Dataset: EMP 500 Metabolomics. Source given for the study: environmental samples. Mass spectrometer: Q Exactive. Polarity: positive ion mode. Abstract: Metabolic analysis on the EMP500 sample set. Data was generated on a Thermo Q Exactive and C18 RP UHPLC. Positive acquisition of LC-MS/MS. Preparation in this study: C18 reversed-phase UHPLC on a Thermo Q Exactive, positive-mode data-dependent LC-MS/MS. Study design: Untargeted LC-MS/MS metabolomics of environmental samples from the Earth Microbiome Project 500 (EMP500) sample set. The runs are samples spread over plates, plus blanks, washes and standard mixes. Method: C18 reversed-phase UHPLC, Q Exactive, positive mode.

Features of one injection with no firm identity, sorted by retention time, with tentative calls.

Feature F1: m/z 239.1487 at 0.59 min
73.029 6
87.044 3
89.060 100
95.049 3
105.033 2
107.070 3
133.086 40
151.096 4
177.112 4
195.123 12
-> Likely pentaethylene glycol, OCCOCCOCCOCCOCCO (C10H22O6, [M+H]+).
Annotated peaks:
- m/z 73.029 C3H5O2+ loss of C7H18O4
- m/z 89.060 C4H9O2+ (piece *CCOCCO)
- m/z 133.086 C6H13O3+ (piece *CCOCCOCCO)
- m/z 151.096 C6H15O4+ (piece *OCCOCCOCCO)
- m/z 177.112 C8H17O4+ (piece *CCOCCOCCOCCO)
- m/z 195.123 C8H19O5+ loss of C2H4O
Ranked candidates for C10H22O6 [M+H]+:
- 87% pentaethylene glycol, OCCOCCOCCOCCOCCO
- 13% none of these

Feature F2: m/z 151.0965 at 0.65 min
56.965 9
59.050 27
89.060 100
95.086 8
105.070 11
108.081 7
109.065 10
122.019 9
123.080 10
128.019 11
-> Ion C6H15O4+, likely [M+H]+ of C6H14O4; structure open.
Annotated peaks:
- m/z 59.050 C3H7O+ loss of C3H8O3
- m/z 89.060 C4H9O2+ loss of C2H6O2
Ranked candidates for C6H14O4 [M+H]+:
- 47% Triethylene glycol, OCCOCCOCCO
- 4% 1-methoxy-3-(methoxymethoxy)propan-2-ol, COCOCC(O)COC
- 49% none of these

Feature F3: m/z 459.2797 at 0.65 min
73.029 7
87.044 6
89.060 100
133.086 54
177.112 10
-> [M+H]+ of C20H42O11; best candidate, uncertain: decaethylene glycol, OCCOCCOCCOCCOCCOCCOCCOCCOCCOCCO. Likely class: Organooxygen compounds.
Annotated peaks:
- m/z 73.029 C3H5O2+
- m/z 87.044 C4H7O2+
- m/z 89.060 C4H9O2+
- m/z 133.086 C6H13O3+
- m/z 177.112 C8H17O4+
Ranked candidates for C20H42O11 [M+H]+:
- 67% decaethylene glycol, OCCOCCOCCOCCOCCOCCOCCOCCOCCOCCO
- 33% none of these

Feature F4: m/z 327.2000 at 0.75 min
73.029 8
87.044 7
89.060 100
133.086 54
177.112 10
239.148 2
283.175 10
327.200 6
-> Likely heptaethylene glycol, OCCOCCOCCOCCOCCOCCOCCO (C14H30O8, [M+H]+).
Annotated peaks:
- m/z 73.029 C3H5O2+
- m/z 87.044 C4H7O2+
- m/z 89.060 C4H9O2+ (piece *CCOCCO)
- m/z 133.086 C6H13O3+ (piece *CCOCCOCCO)
- m/z 177.112 C8H17O4+ (piece *CCOCCOCCOCCO)
- m/z 283.175 C12H27O7+ loss of C2H4O
- m/z 327.200 C14H31O8+ precursor
Ranked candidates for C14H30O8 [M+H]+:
- 74% heptaethylene glycol, OCCOCCOCCOCCOCCOCCOCCO
- 26% none of these

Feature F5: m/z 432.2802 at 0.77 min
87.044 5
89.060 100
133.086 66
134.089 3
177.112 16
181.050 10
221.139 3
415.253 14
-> Likely Nonaethylene glycol, OCCOCCOCCOCCOCCOCCOCCOCCOCCO (C18H38O10, [M+NH4]+). Likely class: Organooxygen compounds.
Annotated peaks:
- m/z 87.044 C4H7O2+
- m/z 89.060 C4H9O2+ (piece *CCOCCO)
- m/z 133.086 C6H13O3+ (piece *CCOCCOCCO)
- m/z 177.112 C8H17O4+ (piece *CCOCCOCCOCCO)
- m/z 181.050 C9H9O4+
- m/z 415.253 C18H39O10+ loss of NH3
Ranked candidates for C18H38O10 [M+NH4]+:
- 88% Nonaethylene glycol, OCCOCCOCCOCCOCCOCCOCCOCCOCCO
- 12% none of these

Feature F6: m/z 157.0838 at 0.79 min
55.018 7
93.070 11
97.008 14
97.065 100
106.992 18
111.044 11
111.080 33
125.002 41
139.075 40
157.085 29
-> Best ion formula, uncertain: C6H14NaO3+. This scan alone may not settle the call.

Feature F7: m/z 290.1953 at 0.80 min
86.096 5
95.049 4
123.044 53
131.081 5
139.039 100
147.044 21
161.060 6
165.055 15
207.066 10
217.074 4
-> Best ion formula, uncertain: C14H28NO5+. The call may need more than this one scan.
Annotated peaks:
- m/z 86.096 C5H12N+
- m/z 95.049 C6H7O+ loss of C8H21NO4
- m/z 123.044 C7H7O2+ loss of C7H21NO3
- m/z 139.039 C7H7O3+ loss of C7H21NO2
- m/z 147.044 C9H7O2+ loss of C5H21NO3

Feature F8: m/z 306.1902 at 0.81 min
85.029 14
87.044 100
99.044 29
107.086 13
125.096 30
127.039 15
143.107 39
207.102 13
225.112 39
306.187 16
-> Ion C14H28NO6+, likely [M+NH4]+ of C14H24O6; structure open.
Annotated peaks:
- m/z 85.029 C4H5O2+
- m/z 87.044 C4H7O2+
- m/z 99.044 C5H7O2+
- m/z 107.086 C8H11+ loss of C6H17NO6
- m/z 125.096 C8H13O+ loss of C6H15NO5
- m/z 127.039 C6H7O3+ loss of C8H21NO3
- m/z 143.107 C8H15O2+ loss of C6H13NO4
- m/z 207.102 C12H15O3+ loss of C2H13NO3
- m/z 225.112 C12H17O4+ loss of C2H11NO2

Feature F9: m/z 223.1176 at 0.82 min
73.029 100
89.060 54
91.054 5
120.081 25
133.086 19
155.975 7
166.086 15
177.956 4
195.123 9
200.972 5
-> Low-mass fragments fit 133.086 C6H13O3+, 120.081 C8H10N+, 89.060 C4H9O2+, 73.029 C3H5O2+. Tentative formulas, best first: C9H19O6+, score 0.35. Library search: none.

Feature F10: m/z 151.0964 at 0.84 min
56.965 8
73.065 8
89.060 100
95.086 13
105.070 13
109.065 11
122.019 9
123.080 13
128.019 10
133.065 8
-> [M+H]+ of C6H14O4; best candidate, uncertain: Triethylene glycol, OCCOCCOCCO. Likely class: Organooxygen compounds.
Annotated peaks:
- m/z 73.065 C4H9O+ loss of C2H6O3
- m/z 89.060 C4H9O2+ loss of C2H6O2
Ranked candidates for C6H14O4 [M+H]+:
- 55% Triethylene glycol, OCCOCCOCCO
- 45% none of these

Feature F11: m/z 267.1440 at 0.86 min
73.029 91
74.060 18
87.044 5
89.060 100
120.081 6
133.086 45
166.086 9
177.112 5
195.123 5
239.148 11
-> Ion C11H23O7+, likely [M+H]+ of C11H22O7; structure open.
Annotated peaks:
- m/z 73.029 C3H5O2+ loss of C8H18O5
- m/z 87.044 C4H7O2+ loss of C7H16O5
- m/z 89.060 C4H9O2+ loss of C7H14O5
- m/z 133.086 C6H13O3+ loss of C5H10O4
- m/z 177.112 C8H17O4+ loss of C3H6O3
- m/z 195.123 C8H19O5+ loss of C3H4O2
- m/z 239.148 C10H23O6+ loss of CO
Ranked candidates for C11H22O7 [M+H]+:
- 19% O=COCCOCCOCCOCCOCCO (in silico)
- 81% none of these

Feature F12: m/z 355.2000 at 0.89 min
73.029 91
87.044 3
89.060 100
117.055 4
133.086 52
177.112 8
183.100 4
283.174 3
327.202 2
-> Low-mass fragments fit 133.086 C6H13O3+, 89.060 C4H9O2+, 73.029 C3H5O2+. Tentative formulas, best first: C17H33NaO4P+, score 0.15. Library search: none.

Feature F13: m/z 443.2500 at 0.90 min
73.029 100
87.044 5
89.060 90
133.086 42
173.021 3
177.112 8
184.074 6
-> Ion C19H39O11+, likely [M+H]+ of C19H38O11; structure open.
Annotated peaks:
- m/z 73.029 C3H5O2+
- m/z 87.044 C4H7O2+
- m/z 89.060 C4H9O2+
- m/z 133.086 C6H13O3+
- m/z 177.112 C8H17O4+
Ranked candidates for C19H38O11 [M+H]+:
- 17% O=COCCOCCOCCOCCOCCOCCOCCOCCOCCO (in silico)
- 5% O=C(O)CCOCCOCCOCCOCCOCCOCCOCCOCCO
- 78% none of these

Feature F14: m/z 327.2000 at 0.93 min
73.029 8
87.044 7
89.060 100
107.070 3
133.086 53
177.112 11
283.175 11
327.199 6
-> Likely heptaethylene glycol, OCCOCCOCCOCCOCCOCCOCCO (C14H30O8, [M+H]+).
Annotated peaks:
- m/z 73.029 C3H5O2+
- m/z 87.044 C4H7O2+
- m/z 89.060 C4H9O2+ (piece *CCOCCO)
- m/z 133.086 C6H13O3+ (piece *CCOCCOCCO)
- m/z 177.112 C8H17O4+ (piece *CCOCCOCCOCCO)
- m/z 283.175 C12H27O7+ loss of C2H4O
- m/z 327.199 C14H31O8+ precursor
Ranked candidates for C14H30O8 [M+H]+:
- 74% heptaethylene glycol, OCCOCCOCCOCCOCCOCCOCCO
- 26% none of these

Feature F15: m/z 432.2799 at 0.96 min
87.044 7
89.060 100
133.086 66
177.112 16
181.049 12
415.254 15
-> Likely Nonaethylene glycol, OCCOCCOCCOCCOCCOCCOCCOCCOCCO (C18H38O10, [M+NH4]+). Likely class: Organooxygen compounds.
Annotated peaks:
- m/z 87.044 C4H7O2+
- m/z 89.060 C4H9O2+ (piece *CCOCCO)
- m/z 133.086 C6H13O3+ (piece *CCOCCOCCO)
- m/z 177.112 C8H17O4+ (piece *CCOCCOCCOCCO)
- m/z 181.049 C9H9O4+
- m/z 415.254 C18H39O10+ loss of NH3
Ranked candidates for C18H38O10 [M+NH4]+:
- 88% Nonaethylene glycol, OCCOCCOCCOCCOCCOCCOCCOCCOCCO
- 12% none of these

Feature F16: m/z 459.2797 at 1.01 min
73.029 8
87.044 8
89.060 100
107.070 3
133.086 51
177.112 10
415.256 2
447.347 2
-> [M+H]+ of C20H42O11; best candidate, uncertain: decaethylene glycol, OCCOCCOCCOCCOCCOCCOCCOCCOCCOCCO.
Annotated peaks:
- m/z 73.029 C3H5O2+
- m/z 87.044 C4H7O2+
- m/z 89.060 C4H9O2+
- m/z 133.086 C6H13O3+
- m/z 177.112 C8H17O4+
Ranked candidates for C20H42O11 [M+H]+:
- 67% decaethylene glycol, OCCOCCOCCOCCOCCOCCOCCOCCOCCOCCO
- 33% none of these

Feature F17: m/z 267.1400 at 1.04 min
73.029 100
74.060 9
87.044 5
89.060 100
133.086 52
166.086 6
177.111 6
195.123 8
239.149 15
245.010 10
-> Low-mass fragments fit 89.060 C4H9O2+, 87.044 C4H7O2+, 73.029 C3H5O2+. Formula: undetermined. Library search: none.

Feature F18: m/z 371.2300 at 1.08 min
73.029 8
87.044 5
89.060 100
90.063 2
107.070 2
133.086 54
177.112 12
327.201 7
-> [M+H]+ of C16H34O9; probably Octaethylene glycol, OCCOCCOCCOCCOCCOCCOCCOCCO or a near isomer.
Annotated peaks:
- m/z 73.029 C3H5O2+
- m/z 87.044 C4H7O2+
- m/z 89.060 C4H9O2+
- m/z 133.086 C6H13O3+
- m/z 177.112 C8H17O4+ loss of C8H18O5
- m/z 327.201 C14H31O8+ loss of C2H4O
Ranked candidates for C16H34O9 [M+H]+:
- 46% Octaethylene glycol, OCCOCCOCCOCCOCCOCCOCCOCCO
- 54% none of these

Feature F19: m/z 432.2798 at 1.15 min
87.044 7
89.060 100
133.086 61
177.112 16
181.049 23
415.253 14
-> Likely Nonaethylene glycol, OCCOCCOCCOCCOCCOCCOCCOCCOCCO (C18H38O10, [M+NH4]+). Likely class: Organooxygen compounds.
Annotated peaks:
- m/z 87.044 C4H7O2+
- m/z 89.060 C4H9O2+ (piece *CCOCCO)
- m/z 133.086 C6H13O3+ (piece *CCOCCOCCO)
- m/z 177.112 C8H17O4+ (piece *CCOCCOCCOCCO)
- m/z 181.049 C9H9O4+
- m/z 415.253 C18H39O10+ loss of NH3
Ranked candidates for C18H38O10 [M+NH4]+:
- 87% Nonaethylene glycol, OCCOCCOCCOCCOCCOCCOCCOCCOCCO
- 13% none of these

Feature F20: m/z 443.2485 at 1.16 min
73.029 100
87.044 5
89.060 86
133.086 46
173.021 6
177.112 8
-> Ion C19H39O11+, likely [M+H]+ of C19H38O11; structure open.
Annotated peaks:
- m/z 73.029 C3H5O2+
- m/z 87.044 C4H7O2+
- m/z 89.060 C4H9O2+
- m/z 133.086 C6H13O3+
- m/z 177.112 C8H17O4+
Ranked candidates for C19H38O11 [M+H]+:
- 17% O=COCCOCCOCCOCCOCCOCCOCCOCCOCCO (in silico)
- 5% O=C(O)CCOCCOCCOCCOCCOCCOCCOCCOCCO
- 78% none of these

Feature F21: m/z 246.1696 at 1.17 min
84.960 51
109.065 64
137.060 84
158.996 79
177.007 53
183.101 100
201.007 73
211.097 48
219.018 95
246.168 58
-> Composition C12H24NO4+; not identified further.

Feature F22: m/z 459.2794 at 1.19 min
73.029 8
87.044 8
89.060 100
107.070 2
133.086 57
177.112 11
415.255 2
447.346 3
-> [M+H]+ of C20H42O11; best candidate, uncertain: decaethylene glycol, OCCOCCOCCOCCOCCOCCOCCOCCOCCOCCO. Likely class: Organooxygen compounds.
Annotated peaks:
- m/z 73.029 C3H5O2+
- m/z 87.044 C4H7O2+
- m/z 89.060 C4H9O2+
- m/z 133.086 C6H13O3+
- m/z 177.112 C8H17O4+
Ranked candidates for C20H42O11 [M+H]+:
- 67% decaethylene glycol, OCCOCCOCCOCCOCCOCCOCCOCCOCCOCCO
- 33% none of these

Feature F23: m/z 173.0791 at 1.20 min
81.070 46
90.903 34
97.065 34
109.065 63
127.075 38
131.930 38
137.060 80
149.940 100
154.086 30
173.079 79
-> Best ion formula, uncertain: C6H14NaO4+. This scan alone may not settle the call.

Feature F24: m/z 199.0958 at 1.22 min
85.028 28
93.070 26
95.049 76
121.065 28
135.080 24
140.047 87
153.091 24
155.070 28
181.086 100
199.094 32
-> Composition C10H15O4+; not identified further. This scan alone may not settle the call.
Annotated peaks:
- m/z 85.028 C4H5O2+ loss of C6H10O2
- m/z 93.070 C7H9+ loss of C3H6O4
- m/z 95.049 C6H7O+ loss of C4H8O3
- m/z 121.065 C8H9O+ loss of C2H6O3
- m/z 135.080 C9H11O+ loss of CH2O2 + H2O
- m/z 140.047 C7H8O3+•
- m/z 153.091 C9H13O2+ loss of CH2O2
- m/z 155.070 C8H11O3+ loss of C2H4O
- m/z 181.086 C10H13O3+ loss of H2O
- m/z 199.094 C10H15O4+ precursor

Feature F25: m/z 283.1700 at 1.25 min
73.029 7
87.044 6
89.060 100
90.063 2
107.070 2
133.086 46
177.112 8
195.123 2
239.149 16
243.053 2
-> Low-mass fragments fit 133.086 C6H13O3+, 89.060 C4H9O2+, 87.044 C4H7O2+, 73.029 C3H5O2+. Formula: undetermined. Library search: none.

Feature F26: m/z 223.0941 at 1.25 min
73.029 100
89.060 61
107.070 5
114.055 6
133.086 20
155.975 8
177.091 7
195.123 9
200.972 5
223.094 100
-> Best ion formula, uncertain: C10H16NaO4+. Another ion of the same compound would help confirm this.
Annotated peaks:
- m/z 73.029 C3H5O2+ loss of C7H11NaO2
- m/z 89.060 C4H9O2+ loss of C6H7NaO2
- m/z 107.070 C4H11O3+ loss of C6H5NaO
- m/z 133.086 C6H13O3+ loss of C4H3NaO
- m/z 223.094 C10H16NaO4+ precursor

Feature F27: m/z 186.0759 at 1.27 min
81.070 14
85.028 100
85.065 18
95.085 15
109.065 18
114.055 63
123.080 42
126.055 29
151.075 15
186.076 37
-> Best ion formula, uncertain: C8H12NO4+.
Annotated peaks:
- m/z 81.070 C6H9+ loss of C2H3NO4
- m/z 85.028 C4H5O2+ loss of C4H7NO2
- m/z 85.065 C5H9O+ loss of C3H3NO3
- m/z 95.085 C7H11+ loss of CHNO4
- m/z 109.065 C7H9O+ loss of CH3NO3
- m/z 114.055 C5H8NO2+ loss of C3H4O2
- m/z 126.055 C6H8NO2+ loss of C2H4O2
- m/z 186.076 C8H12NO4+ precursor

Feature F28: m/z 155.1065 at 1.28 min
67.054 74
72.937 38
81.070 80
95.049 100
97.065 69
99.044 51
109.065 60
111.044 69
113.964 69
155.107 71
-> Ion C9H15O2+, likely [M+H]+ of C9H14O2; structure open.
Annotated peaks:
- m/z 67.054 C5H7+ loss of C4H8O2
- m/z 81.070 C6H9+ loss of C3H6O2
- m/z 95.049 C6H7O+ loss of C3H8O
- m/z 97.065 C6H9O+ loss of C3H6O
- m/z 99.044 C5H7O2+ loss of C4H8
- m/z 109.065 C7H9O+ loss of C2H6O
- m/z 111.044 C6H7O2+ loss of C3H8
- m/z 155.107 C9H15O2+ precursor

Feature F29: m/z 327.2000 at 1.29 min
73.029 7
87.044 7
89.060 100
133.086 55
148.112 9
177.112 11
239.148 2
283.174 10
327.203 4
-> Likely heptaethylene glycol, OCCOCCOCCOCCOCCOCCOCCO (C14H30O8, [M+H]+). Likely class: Organooxygen compounds.
Annotated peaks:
- m/z 73.029 C3H5O2+
- m/z 87.044 C4H7O2+
- m/z 89.060 C4H9O2+ (piece *CCOCCO)
- m/z 133.086 C6H13O3+ (piece *CCOCCOCCO)
- m/z 177.112 C8H17O4+ (piece *CCOCCOCCOCCO)
- m/z 283.174 C12H27O7+ loss of C2H4O
- m/z 327.203 C14H31O8+ precursor
Ranked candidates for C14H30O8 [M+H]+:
- 74% heptaethylene glycol, OCCOCCOCCOCCOCCOCCOCCO
- 26% none of these

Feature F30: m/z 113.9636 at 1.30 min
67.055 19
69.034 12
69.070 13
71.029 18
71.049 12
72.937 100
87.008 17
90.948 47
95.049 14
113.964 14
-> Reads as iron adduct ion (FeC2H4NO+).

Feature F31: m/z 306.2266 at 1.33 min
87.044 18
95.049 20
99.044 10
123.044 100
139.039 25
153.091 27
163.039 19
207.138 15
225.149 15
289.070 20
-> Best ion formula, uncertain: C15H32NO5+. This scan alone may not settle the call.
Annotated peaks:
- m/z 87.044 C4H7O2+
- m/z 95.049 C6H7O+
- m/z 99.044 C5H7O2+
- m/z 123.044 C7H7O2+ loss of C8H25NO3
- m/z 139.039 C7H7O3+ loss of C8H25NO2
- m/z 153.091 C9H13O2+ loss of C6H19NO3
- m/z 207.138 C13H19O2+ loss of C2H13NO3
- m/z 225.149 C13H21O3+ loss of C2H11NO2

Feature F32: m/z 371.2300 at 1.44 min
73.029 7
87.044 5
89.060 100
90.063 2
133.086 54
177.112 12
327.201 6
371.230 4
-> [M+H]+ of C16H34O9; probably Octaethylene glycol, OCCOCCOCCOCCOCCOCCOCCOCCO or a near isomer.
Annotated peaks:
- m/z 73.029 C3H5O2+
- m/z 87.044 C4H7O2+
- m/z 89.060 C4H9O2+
- m/z 133.086 C6H13O3+
- m/z 177.112 C8H17O4+ loss of C8H18O5
- m/z 327.201 C14H31O8+ loss of C2H4O
- m/z 371.230 C16H35O9+ precursor
Ranked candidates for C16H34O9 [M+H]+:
- 46% Octaethylene glycol, OCCOCCOCCOCCOCCOCCOCCOCCO
- 54% none of these

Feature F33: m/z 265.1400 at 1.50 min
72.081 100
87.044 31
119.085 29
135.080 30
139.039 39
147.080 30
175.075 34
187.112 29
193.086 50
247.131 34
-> Low-mass fragments fit 87.044 C4H7O2+, 72.081 C4H10N+. Formula: undetermined. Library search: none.

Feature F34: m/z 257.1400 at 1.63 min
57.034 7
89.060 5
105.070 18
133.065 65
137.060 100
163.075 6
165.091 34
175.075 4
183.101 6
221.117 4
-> Low-mass fragments fit 105.070 C8H9+, 89.060 C4H9O2+, 57.034 C3H5O+. Formula: undetermined. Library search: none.
